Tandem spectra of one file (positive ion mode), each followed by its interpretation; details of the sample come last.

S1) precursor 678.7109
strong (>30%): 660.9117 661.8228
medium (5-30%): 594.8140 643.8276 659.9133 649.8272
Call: Reads as inorganic or metal-containing ion. Confidence 0.80. Eluted at 68.1 min.

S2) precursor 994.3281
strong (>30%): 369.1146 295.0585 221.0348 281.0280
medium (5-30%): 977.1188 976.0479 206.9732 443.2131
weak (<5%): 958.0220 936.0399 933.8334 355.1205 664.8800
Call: Reads as siloxane background ion. A better scan would help confirm this. Confidence 0.93. Eluted at 68.1 min.

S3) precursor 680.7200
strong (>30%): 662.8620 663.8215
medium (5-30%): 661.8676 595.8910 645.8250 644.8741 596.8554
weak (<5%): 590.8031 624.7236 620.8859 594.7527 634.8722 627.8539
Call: Reads as inorganic or metal-containing ion. A better scan would help confirm this. Confidence 0.74. Eluted at 68.3 min.

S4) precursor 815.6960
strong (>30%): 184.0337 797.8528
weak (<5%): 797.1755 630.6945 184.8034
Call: Best ion formula, uncertain: C47H96N2O6P+. A better scan would help confirm this. Some main peaks are unassigned, so the spectrum may be mixed. Eluted at 68.4 min.

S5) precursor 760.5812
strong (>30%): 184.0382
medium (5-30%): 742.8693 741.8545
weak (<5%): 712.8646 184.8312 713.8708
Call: Best ion formula, uncertain: C42H83NO8P+. A better scan would help confirm this. Confidence 0.89. Eluted at 68.4 min.
Peak assignments: m/z 184.0382 C11H6NO2+

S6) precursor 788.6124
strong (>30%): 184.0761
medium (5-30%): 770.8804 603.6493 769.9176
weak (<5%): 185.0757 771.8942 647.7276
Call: Tentatively the lipid PC 36:1 (C44H86NO8P, [M+H]+). A better scan would help confirm this. Confidence 0.66. Eluted at 68.4 min.
Peak assignments: m/z 184.0761 C12H10NO+

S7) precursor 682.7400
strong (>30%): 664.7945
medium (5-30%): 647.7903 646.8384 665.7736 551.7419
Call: Reads as inorganic or metal-containing ion. A better scan would help confirm this. Confidence 0.70. Eluted at 68.5 min.

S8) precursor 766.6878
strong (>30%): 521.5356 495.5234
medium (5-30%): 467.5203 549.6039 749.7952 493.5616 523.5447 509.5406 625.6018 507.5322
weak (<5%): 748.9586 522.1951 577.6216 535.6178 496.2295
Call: The ion is C47H92NO6+. A better scan would help confirm this. Eluted at 68.6 min.

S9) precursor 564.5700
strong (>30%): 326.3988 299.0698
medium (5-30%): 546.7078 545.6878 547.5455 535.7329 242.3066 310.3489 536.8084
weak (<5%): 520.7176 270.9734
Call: The ion is C37H74NO2+. A better scan would help confirm this. Eluted at 68.6 min.

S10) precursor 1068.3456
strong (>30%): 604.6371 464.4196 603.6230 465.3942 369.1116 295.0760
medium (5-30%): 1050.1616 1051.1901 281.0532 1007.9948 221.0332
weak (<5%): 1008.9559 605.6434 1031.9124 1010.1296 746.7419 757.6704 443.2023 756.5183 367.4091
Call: Reads as siloxane background ion. A better scan would help confirm this. Confidence 0.93. Eluted at 68.9 min.

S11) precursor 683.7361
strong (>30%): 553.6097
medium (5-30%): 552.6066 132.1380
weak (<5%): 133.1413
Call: Reads as inorganic or metal-containing ion. A better scan would help confirm this. Confidence 0.68. Eluted at 69.0 min.

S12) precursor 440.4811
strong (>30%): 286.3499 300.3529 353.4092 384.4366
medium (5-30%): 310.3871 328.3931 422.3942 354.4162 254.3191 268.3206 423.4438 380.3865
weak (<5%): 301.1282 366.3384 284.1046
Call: The ion is C29H62NO+. A better scan would help confirm this. Some main peaks are unassigned, so the spectrum may be mixed. Eluted at 69.1 min.

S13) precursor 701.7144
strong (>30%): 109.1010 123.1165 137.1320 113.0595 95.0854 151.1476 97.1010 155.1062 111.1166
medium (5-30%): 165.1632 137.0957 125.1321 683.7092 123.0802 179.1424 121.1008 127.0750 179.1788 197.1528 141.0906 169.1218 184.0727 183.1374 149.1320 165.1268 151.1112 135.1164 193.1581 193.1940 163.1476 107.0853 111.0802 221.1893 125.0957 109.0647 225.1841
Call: Ranked ion formulas (unconfirmed): C48H93O2+ (score 0.72, explains 100%). Assuming C48H93O2+: fragments: 683.7092 C48H91O+, 225.1841 C14H25O2+, 221.1893 C15H25O+, 197.1528 C12H21O2+, 193.1940 C14H25+, 193.1581 C13H21O+, 183.1374 C11H19O2+, 179.1788 C13H23+, 179.1424 C12H19O+, 169.1218 C10H17O2+, 165.1632 C12H21+, 165.1268 C11H17O+, 163.1476 C12H19+, 155.1062 C9H15O2+, 151.1476 C11H19+, 151.1112 C10H15O+, 149.1320 C11H17+, 141.0906 C8H13O2+, 137.1320 C10H17+, 137.0957 C9H13O+, 135.1164 C10H15+, 127.0750 C7H11O2+, 125.1321 C9H17+, 125.0957 C8H13O+, 123.1165 C9H15+, 123.0802 C8H11O+, 121.1008 C9H13+, 113.0595 C6H9O2+, 111.1166 C8H15+, 111.0802 C7H11O+, 109.1010 C8H13+, 109.0647 C7H9O+, 107.0853 C8H11+, 97.1010 C7H13+, 95.0854 C7H11+. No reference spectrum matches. Eluted at 69.1 min.

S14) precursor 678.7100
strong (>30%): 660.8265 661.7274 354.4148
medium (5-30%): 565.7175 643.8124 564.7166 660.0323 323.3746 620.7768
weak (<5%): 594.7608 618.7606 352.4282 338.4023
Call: The ion is C45H92NO2+. A better scan would help confirm this. Eluted at 69.1 min.

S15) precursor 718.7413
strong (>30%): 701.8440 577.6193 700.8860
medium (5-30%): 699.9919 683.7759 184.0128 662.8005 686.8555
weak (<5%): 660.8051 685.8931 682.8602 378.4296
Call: Best ion formula, uncertain: C48H96NO2+. A better scan would help confirm this. Eluted at 69.2 min.

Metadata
Organism or sample type: Homo sapiens
Instrument: LTQ Orbitrap Velos
This injection: material: primary lung fibroblasts; time: 24 h; treatment: icMERS-CoV infection; method: lipidomics LC-MS/MS, HSST3 column, positive mode
Title: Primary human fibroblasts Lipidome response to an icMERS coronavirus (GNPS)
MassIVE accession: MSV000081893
